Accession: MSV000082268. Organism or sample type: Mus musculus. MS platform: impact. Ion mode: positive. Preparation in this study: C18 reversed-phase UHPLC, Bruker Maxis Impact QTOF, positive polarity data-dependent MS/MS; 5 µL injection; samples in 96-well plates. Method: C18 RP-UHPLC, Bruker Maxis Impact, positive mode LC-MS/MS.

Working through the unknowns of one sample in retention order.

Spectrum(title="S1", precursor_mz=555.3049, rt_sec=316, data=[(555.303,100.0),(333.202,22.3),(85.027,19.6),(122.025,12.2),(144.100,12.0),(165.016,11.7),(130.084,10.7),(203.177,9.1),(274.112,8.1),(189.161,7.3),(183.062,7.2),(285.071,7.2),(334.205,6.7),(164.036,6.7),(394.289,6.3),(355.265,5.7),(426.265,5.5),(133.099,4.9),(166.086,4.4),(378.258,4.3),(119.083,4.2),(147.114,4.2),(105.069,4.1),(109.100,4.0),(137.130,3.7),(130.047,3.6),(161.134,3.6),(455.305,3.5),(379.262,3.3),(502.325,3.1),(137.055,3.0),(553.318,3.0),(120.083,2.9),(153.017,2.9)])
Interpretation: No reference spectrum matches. No formula scored well. Losses from the precursor: C5H7NO3 to 426.265. By mass alone: 109.100 C8H13+, 105.069 C8H9+, 85.027 C4H5O2+.

Spectrum(title="S2", precursor_mz=593.3255, rt_sec=320, data=[(180.099,100.0,"C8H12N4O+•"),(303.165,56.8),(343.161,15.9,"C19H23N2O4+"),(344.166,10.1,"C14H24N4O6+•"),(124.073,8.5),(468.245,7.4,"C26H34N3O5+"),(304.171,6.4),(181.108,6.3),(469.243,5.4),(345.165,5.2),(470.265,4.3,"C31H36NO3+"),(129.101,4.2)])
Interpretation: Tentatively Urobilinogen, CCC1=C(C)C(Cc2[nH]c(Cc3[nH]c(CC4NC(=O)C(C)=C4CC)c(C)c3CCC(=O)O)c(CCC(=O)O)c2C)NC1=O (C33H44N4O6, [M+H]+). Class: Tetrapyrroles and derivatives. Estimated probability 0.69.
Candidates for C33H44N4O6 [M+H]+, with the chance of each: Urobilinogen, CCC1=C(C)C(Cc2[nH]c(Cc3[nH]c(CC4NC(=O)C(C)=C4CC)c(C)c3CCC(=O)O)c(CCC(=O)O)c2C)NC1=O: 69%; CCC1=C(C)C(Cc2[nH]c(Cc3[nH]c(CC4NC(=O)C(CC)=C4C)c(C)c3CCC(=O)O)c(CCC(=O)O)c2C)NC1=O: 6%; none of these: 25%

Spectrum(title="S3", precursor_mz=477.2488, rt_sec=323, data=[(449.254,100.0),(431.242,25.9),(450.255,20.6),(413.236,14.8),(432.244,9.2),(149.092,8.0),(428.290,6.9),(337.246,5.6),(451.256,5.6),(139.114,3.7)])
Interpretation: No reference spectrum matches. No formula scored well. Losses from the precursor: CO to 449.254, CH2O2 to 431.242.

Spectrum(title="S4", precursor_mz=482.3252, rt_sec=324, data=[(428.293,100.0,"C27H42NOS+ (3 H2O lost)"),(337.249,88.3,"C24H33O+"),(429.298,32.8),(319.238,29.1,"C24H31+"),(227.141,27.1,"C16H19O+"),(209.130,26.1,"C16H17+"),(213.161,24.2,"C16H21+"),(338.252,22.3),(75.025,20.4,"C3H7S+"),(227.177,17.8,"C17H23+"),(159.114,16.5),(430.297,13.9),(201.161,12.5,"C15H21+"),(320.243,12.2),(174.093,12.0,"C8H16NOS+"),(107.084,11.4,"C8H11+"),(149.095,11.1,"C10H13O+"),(241.195,10.9,"C15H29S+"),(225.159,9.6),(143.083,9.0),(189.126,8.6,"C13H17O+"),(199.148,8.5),(228.144,8.4),(229.152,8.4),(293.225,8.4),(446.308,8.4),(380.291,8.1,"C26H38NO+"),(241.156,7.9,"C17H21O+"),(161.130,7.7,"C12H17+"),(133.099,7.4,"C10H13+"),(309.255,7.3),(211.146,7.0,"C16H19+"),(187.143,6.8),(163.111,6.5),(92.053,6.5,"C3H10NS+"),(171.115,6.2,"C13H15+")])
Interpretation: Tentatively CSCCNC(=O)CCC(C)C1CCC2C3C(O)CC4CC(O)CCC4(C)C3CC(O)C12C (C27H47NO4S, [M+H]+). Class: Steroids and steroid derivatives. Estimated probability 0.52.
Candidates for C27H47NO4S [M+H]+, with the chance of each: CSCCNC(=O)CCC(C)C1CCC2C3C(O)CC4CC(O)CCC4(C)C3CC(O)C12C: 52%; CSCCNC(=O)CCC(C)C1CCC2C3C(O)C(O)C4CC(O)CCC4(C)C3CCC12C: 9%; none of these: 39%

Spectrum(title="S5", precursor_mz=298.2715, rt_sec=352, data=[(280.261,100.0,"C18H34NO+ (H2O lost)"),(250.252,30.1,"C17H32N+ (CH4O2 lost)"),(281.267,16.5),(262.249,16.4,"C18H32N+ (2 H2O lost)"),(95.085,11.7,"C7H11+"),(79.055,10.1),(91.053,7.4,"C7H7+"),(107.085,7.0,"C8H11+"),(105.068,6.7,"C8H9+"),(93.069,6.2,"C7H9+"),(81.068,5.6,"C6H9+"),(121.100,5.2,"C9H13+"),(69.069,5.2,"C5H9+"),(82.064,5.2,"C5H8N+"),(97.100,5.0,"C7H13+"),(136.111,5.0,"C9H14N+"),(133.100,4.8,"C10H13+"),(109.101,4.7,"C8H13+"),(260.231,4.3),(135.100,4.2),(251.253,4.2),(122.096,3.8),(282.269,3.8),(119.085,3.8),(94.065,3.6),(263.254,3.6),(92.057,3.4),(83.085,3.3),(147.110,3.2)])
Interpretation: A weak lead: SPB 18:2;O2, C18H35NO2, [M+H]+. Estimated probability 0.60.

Spectrum(title="S6", precursor_mz=405.2966, rt_sec=358, data=[(369.276,100.0,"C25H37O2+ (2 H2O lost)"),(213.162,36.9,"C16H21+"),(370.280,27.9),(159.115,22.0,"C12H15+"),(145.100,20.5,"C11H13+"),(227.178,17.3,"C17H23+"),(199.145,17.0),(337.251,16.9,"C24H33O+ (CH8O3 lost)"),(227.141,15.9),(119.084,15.1,"C9H11+"),(147.115,14.9,"C11H15+"),(161.131,12.9,"C12H17+"),(185.131,12.5,"C14H17+"),(133.099,12.2,"C10H13+"),(211.146,9.8,"C16H19+"),(319.239,9.7,"C24H31+ (CH10O4 lost)"),(171.116,9.3,"C13H15+"),(209.131,8.7,"C16H17+"),(239.177,8.5),(131.084,8.5,"C10H11+"),(107.084,7.8,"C8H11+"),(135.114,7.8),(157.099,7.8,"C12H13+"),(259.167,7.6,"C17H23O2+"),(254.200,7.5),(241.191,6.8),(215.177,6.6,"C16H23+"),(187.145,6.5),(261.183,6.3,"C17H25O2+"),(201.161,6.2,"C15H21+"),(95.084,6.1,"C7H11+"),(175.146,6.1,"C13H19+"),(173.130,5.7,"C13H17+"),(115.074,5.6,"C6H11O2+"),(143.083,5.5),(121.100,5.3,"C9H13+")])
Interpretation: [M+H]+ of C25H40O4; probably COC(=O)CCC(C)C1CCC2C3CC(=O)C4CC(O)CCC4(C)C3CCC12C or a near isomer. Class: Steroids and steroid derivatives. Estimated probability 0.80.
Candidates for C25H40O4 [M+H]+, with the chance of each: COC(=O)CCC(C)C1CCC2C3C(=O)CC4CC(O)CCC4(C)C3CCC12C: 24%; COC(=O)CCC(C)C1CCC2C3CC(=O)C4CC(O)CCC4(C)C3CCC12C: 8%; none of these: 68%

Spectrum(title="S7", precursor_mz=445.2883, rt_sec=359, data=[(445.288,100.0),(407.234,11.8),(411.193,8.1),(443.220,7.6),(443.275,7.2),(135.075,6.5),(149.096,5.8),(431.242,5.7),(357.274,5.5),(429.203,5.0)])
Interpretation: Ion formula C25H42NaO5+; adduct and structure open. Another ion of the same compound would help confirm this.

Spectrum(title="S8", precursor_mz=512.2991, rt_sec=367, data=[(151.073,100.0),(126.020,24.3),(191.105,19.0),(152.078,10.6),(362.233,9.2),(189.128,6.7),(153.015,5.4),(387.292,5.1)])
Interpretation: C27H46NO6S+; most likely C27H45NO6S as [M+H]+. No structure assigned. Some main peaks are unassigned, so the spectrum may be mixed.

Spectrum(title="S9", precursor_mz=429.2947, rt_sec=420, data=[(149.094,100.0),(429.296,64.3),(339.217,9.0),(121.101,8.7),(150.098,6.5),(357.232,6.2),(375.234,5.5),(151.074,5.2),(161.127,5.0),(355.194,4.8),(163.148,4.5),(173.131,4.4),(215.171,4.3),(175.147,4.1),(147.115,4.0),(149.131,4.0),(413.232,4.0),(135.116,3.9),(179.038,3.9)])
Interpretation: Ion formula C25H42NaO4+; adduct and structure open. Another ion of the same compound would help confirm this.

Spectrum(title="S10", precursor_mz=332.3290, rt_sec=424, data=[(119.084,100.0,"C9H11+"),(212.235,18.4,"C14H30N+"),(120.087,12.4),(332.327,9.3,"precursor"),(91.053,6.4,"C7H7+"),(117.069,4.7,"C9H9+"),(167.020,3.2),(214.255,3.0)])
Interpretation: Tentatively dodecyl-[(4-ethylphenyl)methyl]-dimethylazanium, CCCCCCCCCCCC[N+](C)(C)Cc1ccc(CC)cc1 or a related isomer (C23H42N, [M]+). Estimated probability 0.59.
Candidates for C23H42N [M]+, with the chance of each: dodecyl-[(4-ethylphenyl)methyl]-dimethylazanium, CCCCCCCCCCCC[N+](C)(C)Cc1ccc(CC)cc1: 59%; none of these: 41%

Spectrum(title="S11", precursor_mz=283.2610, rt_sec=431, data=[(135.115,100.0,"C10H15+"),(121.100,79.6,"C9H13+"),(149.130,63.5),(107.084,62.7,"C8H11+"),(95.084,57.9,"C7H11+"),(81.069,55.7,"C6H9+"),(83.085,50.8,"C6H11+"),(97.100,48.8,"C7H13+"),(109.099,45.6,"C8H13+"),(93.069,42.7,"C7H9+"),(111.079,37.4,"C7H11O+"),(69.069,34.2,"C5H9+"),(163.145,34.1),(97.064,33.9,"C6H9O+"),(139.108,31.1),(79.053,23.4,"C6H7+"),(125.095,22.2,"C8H13O+"),(153.126,20.3,"C10H17O+"),(111.114,20.1),(167.142,18.5),(177.163,18.4),(191.179,15.6),(247.242,14.8),(123.114,12.6),(91.053,11.4,"C7H7+"),(205.195,10.7),(85.099,10.2),(71.084,9.9),(101.057,8.9),(122.104,8.5),(181.160,8.1),(83.047,7.7),(94.071,7.6),(136.121,5.7),(131.000,5.3),(150.137,5.1)])
Interpretation: C18H35O2+; most likely C18H34O2 as [M+H]+. No structure assigned. Class: Fatty Acyls. Estimated probability 0.86.

Spectrum(title="S12", precursor_mz=280.2615, rt_sec=450, data=[(95.085,100.0,"C7H11+"),(109.100,60.7,"C8H13+"),(81.069,57.1,"C6H9+"),(123.116,31.7,"C9H15+"),(133.099,31.1,"C10H13+"),(107.083,27.5,"C8H11+"),(119.084,27.1,"C9H11+"),(93.069,25.9,"C7H9+"),(83.084,25.2,"C6H11+"),(121.100,24.8,"C9H13+"),(105.068,23.6,"C8H9+"),(147.114,22.3),(91.054,21.0,"C7H7+"),(263.236,19.4),(161.131,18.8),(69.069,17.9,"C5H9+"),(79.054,17.3,"C6H7+"),(245.221,16.3),(111.078,16.1),(100.074,15.2,"C5H10NO+"),(149.132,14.8),(137.133,14.2),(97.063,13.7,"C6H9O+"),(96.088,13.3),(97.101,13.0,"C7H13+"),(67.055,12.3),(126.089,11.3),(123.080,11.1,"C8H11O+"),(175.148,11.1),(114.089,9.9),(151.111,9.4,"C10H15O+"),(110.102,9.1),(135.114,8.4),(139.108,8.0),(125.095,7.8,"C8H13O+"),(151.148,7.7)])
Interpretation: A weak lead: FA 18:2 amide, C18H33NO, [M+H]+. Estimated probability 0.65.

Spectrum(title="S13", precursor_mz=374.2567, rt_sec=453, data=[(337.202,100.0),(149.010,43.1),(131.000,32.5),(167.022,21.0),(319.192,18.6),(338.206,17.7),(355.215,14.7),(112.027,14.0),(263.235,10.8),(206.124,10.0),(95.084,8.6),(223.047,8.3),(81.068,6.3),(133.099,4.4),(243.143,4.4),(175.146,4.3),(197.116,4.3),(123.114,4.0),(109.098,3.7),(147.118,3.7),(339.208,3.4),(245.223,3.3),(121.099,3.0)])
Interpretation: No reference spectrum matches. No formula scored well. By mass alone: 95.084 C7H11+, 81.068 C6H9+.

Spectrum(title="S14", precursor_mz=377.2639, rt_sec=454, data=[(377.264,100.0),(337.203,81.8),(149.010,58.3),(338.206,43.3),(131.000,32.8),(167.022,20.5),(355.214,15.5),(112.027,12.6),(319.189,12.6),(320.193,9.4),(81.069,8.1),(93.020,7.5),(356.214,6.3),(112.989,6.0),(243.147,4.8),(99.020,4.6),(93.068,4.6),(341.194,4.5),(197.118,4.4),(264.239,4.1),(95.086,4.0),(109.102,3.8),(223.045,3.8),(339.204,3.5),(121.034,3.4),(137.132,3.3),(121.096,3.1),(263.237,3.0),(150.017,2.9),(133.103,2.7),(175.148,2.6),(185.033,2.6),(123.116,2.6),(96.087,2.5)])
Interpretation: Ion formula C21H38NaO4+; adduct and structure open. Another ion of the same compound would help confirm this. Some main peaks are unassigned, so the spectrum may be mixed.

Spectrum(title="S15", precursor_mz=355.2820, rt_sec=454, data=[(95.084,100.0,"C7H11+"),(109.100,69.8,"C8H13+"),(263.234,66.5,"C18H31O+ (C3H8O3 lost)"),(81.069,59.3,"C6H9+"),(147.116,46.8,"C11H15+"),(133.099,45.4,"C10H13+"),(123.116,42.9,"C9H15+"),(245.223,41.2,"C18H29+"),(121.100,37.7,"C9H13+"),(161.132,36.9,"C12H17+"),(337.270,30.8,"C21H37O3+ (H2O lost)"),(137.130,30.7,"C10H17+"),(119.085,29.3,"C9H11+"),(107.084,27.7,"C8H11+"),(149.132,26.8,"C11H17+"),(163.147,26.0,"C12H19+"),(175.147,25.8,"C13H19+"),(135.115,25.5,"C10H15+"),(93.068,20.6,"C7H9+"),(105.068,18.9,"C8H9+"),(91.052,17.4),(151.145,16.9),(264.237,14.0),(67.054,13.1,"C5H7+"),(97.100,12.6,"C7H13+"),(189.163,11.7,"C14H21+"),(79.052,9.8),(177.163,9.0,"C13H21+"),(83.084,8.8),(246.228,8.2),(355.278,8.1,"precursor"),(97.064,7.2,"C6H9O+"),(207.175,7.1),(203.176,6.8),(165.159,6.7),(111.115,6.2,"C8H15+")])
Interpretation: C21H39O4+; most likely C21H38O4 as [M+H]+. No structure assigned. Estimated probability 0.95.

Spectrum(title="S16", precursor_mz=413.3748, rt_sec=481, data=[(149.095,100.0,"C10H13O+"),(189.126,39.5,"C13H17O+"),(355.191,13.6),(150.095,11.1),(190.129,8.5),(175.110,7.9,"C12H15O+"),(335.168,5.2),(353.173,4.5),(174.100,4.1),(121.101,3.5)])
Interpretation: Tentatively alpha-Tocopherol, Cc1c(C)c2c(c(C)c1O)CCC(C)(CCCC(C)CCCC(C)CCCC(C)C)O2 or a related isomer (C29H50O2, [M+H-H2O]+). Class: Prenol lipids. Estimated probability 0.60.
Candidates, with the chance of each: alpha-Tocopherol, Cc1c(C)c2c(c(C)c1O)CCC(C)(CCCC(C)CCCC(C)CCCC(C)C)O2 as [M+H-H2O]+: 60%; 2,5,7,8-tetramethyl-2-(4,8,12-trimethyltridecyl)chromene, Cc1cc(C)c2c(c1C)OC(C)(CCCC(C)CCCC(C)CCCC(C)C)C=C2 as [M+H]+ (in silico): 4%; 2-hexadecyl-2,5,7,8-tetramethyl-3,4-dihydrochromen-6-ol, CCCCCCCCCCCCCCCCC1(C)CCc2c(C)c(O)c(C)c(C)c2O1 as [M+H-H2O]+: 3%; Cc1cc(C)c2c(c1C)OC(C)(CCCC(C)CCCC(C)CCCC(C)C)C(O)C2 as [M+H-H2O]+: 3%; Cc1c(C)c2c(c(C)c1O)CC(C)(CCCC(C)CCCC(C)CCCC(C)C)OC2 as [M+H-H2O]+: 3%; none of these: 27%
